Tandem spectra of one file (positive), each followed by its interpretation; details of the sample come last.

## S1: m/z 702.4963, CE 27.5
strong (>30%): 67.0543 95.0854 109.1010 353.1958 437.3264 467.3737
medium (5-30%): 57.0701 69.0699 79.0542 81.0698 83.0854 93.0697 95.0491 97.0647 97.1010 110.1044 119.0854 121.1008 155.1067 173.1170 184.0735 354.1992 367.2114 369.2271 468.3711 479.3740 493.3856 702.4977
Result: By mass alone: 173.1170 C9H17O3+, 155.1067 C9H15O2+, 119.0854 C9H11+, 109.1010 C8H13+, 97.1010 C7H13+, 97.0647 C6H9O+, 95.0854 C7H11+, 95.0491 C6H7O+, 93.0697 C7H9+, 83.0854 C6H11+, 81.0698 C6H9+, 79.0542 C6H7+, 69.0699 C5H9+, 67.0543 C5H7+, 57.0701 C4H9+. Formula candidates: C38H72NO8S+ 0.45. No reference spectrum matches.

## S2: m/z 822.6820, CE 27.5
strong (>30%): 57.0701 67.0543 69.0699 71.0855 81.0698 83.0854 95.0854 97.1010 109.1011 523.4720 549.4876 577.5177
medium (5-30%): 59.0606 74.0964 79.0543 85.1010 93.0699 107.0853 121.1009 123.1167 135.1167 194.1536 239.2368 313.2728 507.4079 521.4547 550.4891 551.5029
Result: By mass alone: 135.1167 C10H15+, 109.1011 C8H13+, 107.0853 C8H11+, 97.1010 C7H13+, 95.0854 C7H11+, 93.0699 C7H9+, 85.1010 C6H13+, 83.0854 C6H11+, 81.0698 C6H9+, 79.0543 C6H7+, 74.0964 C4H12N+, 71.0855 C5H11+, 69.0699 C5H9+, 67.0543 C5H7+, 59.0606 C2H7N2+, 57.0701 C4H9+. No formula scored well. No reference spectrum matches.

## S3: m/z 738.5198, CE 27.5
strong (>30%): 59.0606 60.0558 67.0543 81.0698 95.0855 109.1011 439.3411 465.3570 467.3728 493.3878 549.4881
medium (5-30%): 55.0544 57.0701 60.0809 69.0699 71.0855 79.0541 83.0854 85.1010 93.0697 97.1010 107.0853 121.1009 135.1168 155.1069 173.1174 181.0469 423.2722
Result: By mass alone: 173.1174 C9H17O3+, 135.1168 C10H15+, 109.1011 C8H13+, 107.0853 C8H11+, 97.1010 C7H13+, 95.0855 C7H11+, 93.0697 C7H9+, 85.1010 C6H13+, 83.0854 C6H11+, 81.0698 C6H9+, 79.0541 C6H7+, 71.0855 C5H11+, 69.0699 C5H9+, 67.0543 C5H7+, 60.0809 C3H10N+, 59.0606 C2H7N2+, 57.0701 C4H9+, 55.0544 C4H7+. No formula scored well. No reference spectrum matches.
